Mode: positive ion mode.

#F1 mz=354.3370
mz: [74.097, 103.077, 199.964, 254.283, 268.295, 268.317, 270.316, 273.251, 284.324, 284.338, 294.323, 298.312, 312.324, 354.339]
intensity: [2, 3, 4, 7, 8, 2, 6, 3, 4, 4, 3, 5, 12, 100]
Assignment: Best ion formula, uncertain: C22H44NO2+. This scan alone may not settle the call. It comes off at 5.1 min.

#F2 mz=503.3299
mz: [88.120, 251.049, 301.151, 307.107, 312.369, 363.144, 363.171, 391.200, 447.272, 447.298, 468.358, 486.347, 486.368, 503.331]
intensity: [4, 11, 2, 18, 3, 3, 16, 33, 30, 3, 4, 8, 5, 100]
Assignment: Best ion formula, uncertain: C30H48O4P+. Another ion of the same compound would help confirm this. It comes off at 5.1 min.
Peaks:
- 307.107 C16H20O4P+ (C14H28 lost)
- 363.171 C20H28O4P+ (C10H20 lost)
- 391.200 C22H32O4P+ (C8H16 lost)
- 503.331 precursor

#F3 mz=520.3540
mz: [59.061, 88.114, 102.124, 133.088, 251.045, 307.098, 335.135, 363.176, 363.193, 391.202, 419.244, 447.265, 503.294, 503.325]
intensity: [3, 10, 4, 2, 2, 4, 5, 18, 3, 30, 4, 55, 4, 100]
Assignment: Likely formula C30H47O4P ([M+NH4]+, ion C30H51NO4P+). It comes off at 5.1 min.
Chance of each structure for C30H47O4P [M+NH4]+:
- bis(2,4-ditert-butylphenyl) ethyl phosphate, CCOP(=O)(Oc1ccc(C(C)(C)C)cc1C(C)(C)C)Oc1ccc(C(C)(C)C)cc1C(C)(C)C 0.46
- bis(4-nonylphenyl) hydrogen phosphate, CCCCCCCCCc1ccc(OP(=O)(O)Oc2ccc(CCCCCCCCC)cc2)cc1 0.04
- something else 0.50
Peaks:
- 391.202 C22H32O4P+ (C8H19N lost)
- 447.265 C26H40O4P+ (C4H11N lost)
- 503.325 C30H48O4P+ (NH3 lost)

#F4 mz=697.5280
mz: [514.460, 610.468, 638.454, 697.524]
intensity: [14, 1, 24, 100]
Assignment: Probably SM 32:1;O2, C37H75N2O6P, as [M+Na]+. It comes off at 5.1 min.
Peaks:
- 638.454 C34H66NNaO6P+ (C3H9N lost)
- 697.524 precursor

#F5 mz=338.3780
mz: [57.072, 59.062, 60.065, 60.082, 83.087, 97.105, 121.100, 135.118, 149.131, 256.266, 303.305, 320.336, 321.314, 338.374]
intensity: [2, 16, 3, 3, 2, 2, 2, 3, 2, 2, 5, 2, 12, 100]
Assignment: Small ions: 135.118 C10H15+, 83.087 C6H11+, 60.082 C3H10N+. Formula: undetermined. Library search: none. It comes off at 5.2 min.

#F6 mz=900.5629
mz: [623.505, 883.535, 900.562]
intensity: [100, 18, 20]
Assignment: Likely formula C47H79O13P ([M+NH4]+, ion C47H83NO13P+). Class: Glycerophospholipids. It comes off at 5.2 min.
Peaks:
- 883.535 C47H80O13P+ (NH3 lost)
- 900.562 precursor

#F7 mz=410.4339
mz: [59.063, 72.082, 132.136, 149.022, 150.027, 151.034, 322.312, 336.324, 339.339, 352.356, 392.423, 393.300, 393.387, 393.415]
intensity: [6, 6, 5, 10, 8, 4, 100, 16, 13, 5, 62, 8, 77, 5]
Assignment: Best ion formula, uncertain: C27H56NO+. This scan alone may not settle the call. It comes off at 5.2 min.

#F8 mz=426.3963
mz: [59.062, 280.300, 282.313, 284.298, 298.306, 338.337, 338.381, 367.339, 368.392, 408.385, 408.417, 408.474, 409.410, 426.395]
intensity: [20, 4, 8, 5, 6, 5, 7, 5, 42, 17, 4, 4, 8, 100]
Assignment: Composition C26H52NO3+; not identified further. This scan alone may not settle the call. It comes off at 5.2 min.

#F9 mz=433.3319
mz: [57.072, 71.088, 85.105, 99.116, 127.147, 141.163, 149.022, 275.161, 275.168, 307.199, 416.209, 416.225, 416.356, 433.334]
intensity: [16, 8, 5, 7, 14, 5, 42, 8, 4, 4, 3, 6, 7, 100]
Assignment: Composition C27H45O4+; not identified further. This scan alone may not settle the call. It comes off at 5.2 min.

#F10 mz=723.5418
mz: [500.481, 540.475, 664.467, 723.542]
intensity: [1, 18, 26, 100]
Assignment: Tentatively the lipid SM 34:2;O2 (C39H77N2O6P, [M+Na]+). It comes off at 5.3 min.
Peaks:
- 664.467 C36H68NNaO6P+ (C3H9N lost)
- 723.542 precursor

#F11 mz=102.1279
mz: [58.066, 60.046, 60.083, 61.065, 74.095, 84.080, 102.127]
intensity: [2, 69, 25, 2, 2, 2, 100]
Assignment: Best ion formula, uncertain: C6H16N+. It comes off at 5.3 min.

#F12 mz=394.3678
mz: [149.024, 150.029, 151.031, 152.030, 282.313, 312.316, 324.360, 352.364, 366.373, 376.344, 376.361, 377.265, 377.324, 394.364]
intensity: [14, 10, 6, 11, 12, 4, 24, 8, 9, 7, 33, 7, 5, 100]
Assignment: Best ion formula, uncertain: C25H48NO2+. It comes off at 5.3 min.

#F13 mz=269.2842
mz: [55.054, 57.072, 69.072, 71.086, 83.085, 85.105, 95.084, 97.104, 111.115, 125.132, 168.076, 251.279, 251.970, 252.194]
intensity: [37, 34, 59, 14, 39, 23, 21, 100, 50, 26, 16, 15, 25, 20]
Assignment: Best ion formula, uncertain: C18H37O+. This scan alone may not settle the call. It comes off at 5.4 min.

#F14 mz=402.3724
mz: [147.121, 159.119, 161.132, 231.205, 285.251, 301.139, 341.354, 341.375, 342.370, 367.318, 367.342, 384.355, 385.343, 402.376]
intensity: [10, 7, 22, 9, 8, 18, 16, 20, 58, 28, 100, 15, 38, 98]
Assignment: Composition C27H48NO+; not identified further. It comes off at 5.4 min.

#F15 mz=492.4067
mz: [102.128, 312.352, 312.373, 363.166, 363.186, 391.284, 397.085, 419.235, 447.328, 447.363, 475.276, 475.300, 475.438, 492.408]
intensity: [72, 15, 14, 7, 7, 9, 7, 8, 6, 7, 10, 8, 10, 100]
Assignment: Best ion formula, uncertain: C30H54NO4+. This scan alone may not settle the call. It comes off at 5.4 min.
Peaks:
- 391.284 C24H39O4+ (C6H15N lost)
- 492.408 precursor

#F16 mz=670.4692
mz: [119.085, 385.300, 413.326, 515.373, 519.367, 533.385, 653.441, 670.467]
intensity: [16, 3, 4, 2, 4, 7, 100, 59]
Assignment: Likely formula C40H60O7 ([M+NH4]+, ion C40H64NO7+). It comes off at 5.4 min.
Chance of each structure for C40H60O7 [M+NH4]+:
- CCCCCCCCCCCCCCCCCC(=O)OCC(O)C1OC(c2ccc(C)cc2)OC2COC(c3ccc(C)cc3)OC21 0.30
- CCCCCCCCCCCCCCCCCC(=O)OCC(O)C1OC(c2ccc(C)c(C)c2)OC2COC(c3ccccc3)OC21 (in silico) 0.03
- CCCCCCCCCCCCCCCC(=O)OCC(O)C1OC(c2ccc(CC)cc2)OC2COC(c3ccc(CC)cc3)OC21 (in silico) 0.03
- something else 0.64
Peaks:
- 119.085 C9H11+
- 413.326 C24H45O5+
- 533.385 C32H53O6+ (C8H11NO lost)
- 653.441 C40H61O7+ (NH3 lost)
- 670.467 precursor

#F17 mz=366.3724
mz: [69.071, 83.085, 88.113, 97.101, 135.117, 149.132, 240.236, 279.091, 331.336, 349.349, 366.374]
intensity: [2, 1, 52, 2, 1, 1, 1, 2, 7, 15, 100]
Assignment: [M+H]+ of C24H47NO; a weak lead is N-pentylnonadec-9-enamide, CCCCCCCCCC=CCCCCCCCC(=O)NCCCCC or something close to it. It comes off at 5.4 min.
Chance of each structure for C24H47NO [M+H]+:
- N-pentylnonadec-9-enamide, CCCCCCCCCC=CCCCCCCCC(=O)NCCCCC 0.15
- something else 0.85
Peaks:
- 88.113 C5H14N+
- 331.336 C24H43+ (H2O + NH3 lost)
- 349.349 C24H45O+ (NH3 lost)
- 366.374 precursor

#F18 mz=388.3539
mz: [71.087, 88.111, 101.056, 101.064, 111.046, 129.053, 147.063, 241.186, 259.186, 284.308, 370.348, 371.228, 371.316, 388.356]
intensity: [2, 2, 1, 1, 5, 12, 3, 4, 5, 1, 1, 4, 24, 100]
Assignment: Best ion formula, uncertain: C24H47NNaO+. Another ion of the same compound would help confirm this. It comes off at 5.4 min.

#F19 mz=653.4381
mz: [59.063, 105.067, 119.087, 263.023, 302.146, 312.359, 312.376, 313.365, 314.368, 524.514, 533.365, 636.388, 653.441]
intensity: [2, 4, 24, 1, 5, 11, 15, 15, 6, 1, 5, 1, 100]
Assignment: Best ion formula, uncertain: C40H61O7+. Another ion of the same compound would help confirm this. It comes off at 5.4 min.

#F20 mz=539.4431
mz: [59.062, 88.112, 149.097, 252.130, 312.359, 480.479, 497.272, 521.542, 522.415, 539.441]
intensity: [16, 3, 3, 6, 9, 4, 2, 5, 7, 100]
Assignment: Composition C31H59N2O5+; not identified further. Another ion of the same compound would help confirm this. It comes off at 5.5 min.

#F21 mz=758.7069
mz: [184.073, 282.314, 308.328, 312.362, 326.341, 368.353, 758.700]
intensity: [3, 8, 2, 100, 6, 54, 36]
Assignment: Ranked ion formulas (unconfirmed): C49H92NO4+, score 0.24. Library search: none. It comes off at 5.5 min.

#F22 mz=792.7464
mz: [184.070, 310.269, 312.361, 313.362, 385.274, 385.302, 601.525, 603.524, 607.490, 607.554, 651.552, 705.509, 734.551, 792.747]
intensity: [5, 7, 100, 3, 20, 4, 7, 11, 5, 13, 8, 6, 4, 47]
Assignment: Best ion formula, uncertain: C50H98NO5+. This scan alone may not settle the call. It comes off at 5.5 min.
Peaks:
- 312.361 C21H46N+
- 792.747 precursor

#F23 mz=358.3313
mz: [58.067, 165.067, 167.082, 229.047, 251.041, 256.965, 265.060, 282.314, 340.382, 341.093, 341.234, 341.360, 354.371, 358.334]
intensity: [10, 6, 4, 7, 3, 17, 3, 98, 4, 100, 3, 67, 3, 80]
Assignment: Best ion formula, uncertain: C21H44NO3+. It comes off at 5.5 min.

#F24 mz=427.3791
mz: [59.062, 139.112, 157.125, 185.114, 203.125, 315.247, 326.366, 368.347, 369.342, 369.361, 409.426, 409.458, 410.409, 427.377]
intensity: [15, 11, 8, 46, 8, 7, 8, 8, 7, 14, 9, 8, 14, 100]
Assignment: Best ion formula, uncertain: C26H51O4+. It comes off at 5.5 min.

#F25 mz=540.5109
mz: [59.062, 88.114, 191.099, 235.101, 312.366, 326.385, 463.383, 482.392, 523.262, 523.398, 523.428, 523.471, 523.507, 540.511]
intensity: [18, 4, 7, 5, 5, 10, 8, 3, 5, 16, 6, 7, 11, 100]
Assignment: Small ions: 59.062 C2H7N2+. Formula: undetermined. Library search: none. It comes off at 5.5 min.

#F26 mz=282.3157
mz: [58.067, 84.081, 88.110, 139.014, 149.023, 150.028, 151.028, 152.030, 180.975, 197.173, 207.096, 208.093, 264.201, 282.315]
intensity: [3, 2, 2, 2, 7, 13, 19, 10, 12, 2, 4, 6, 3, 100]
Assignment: Composition C19H40N+; not identified further. Possibly formed in the source. It comes off at 5.5 min.

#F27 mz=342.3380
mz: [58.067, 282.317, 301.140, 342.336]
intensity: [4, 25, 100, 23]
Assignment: Best ion formula, uncertain: C21H44NO2+. It comes off at 5.5 min.

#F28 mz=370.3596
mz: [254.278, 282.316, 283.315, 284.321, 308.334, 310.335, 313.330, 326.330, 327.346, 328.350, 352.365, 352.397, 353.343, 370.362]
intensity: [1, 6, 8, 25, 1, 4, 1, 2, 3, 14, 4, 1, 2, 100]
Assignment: Composition C23H46NO2+; not identified further. The selected precursor is its M+2 isotope peak. It comes off at 5.5 min.

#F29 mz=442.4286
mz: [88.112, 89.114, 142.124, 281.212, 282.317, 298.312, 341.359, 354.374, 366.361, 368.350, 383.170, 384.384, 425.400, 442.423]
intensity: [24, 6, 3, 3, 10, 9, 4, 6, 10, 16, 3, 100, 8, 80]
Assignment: Best ion formula, uncertain: C27H56NO3+. This scan alone may not settle the call. It comes off at 5.6 min.
Peaks:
- 88.112 C5H14N+
- 282.317 C19H40N+ (C8H16O3 lost)
- 298.312 C19H40NO+ (C8H16O2 lost)
- 354.374 C23H48NO+ (C4H8O2 lost)
- 368.350 C23H46NO2+ (C4H10O lost)
- 384.384 C24H50NO2+ (C3H6O lost)
- 425.400 C27H53O3+ (NH3 lost)
- 442.423 precursor

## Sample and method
Sample origin: Mus musculus
Time: 24 weeks of age
Treatment: control diet
Material: dorsal root ganglia
Strain: C57BL/6
Study: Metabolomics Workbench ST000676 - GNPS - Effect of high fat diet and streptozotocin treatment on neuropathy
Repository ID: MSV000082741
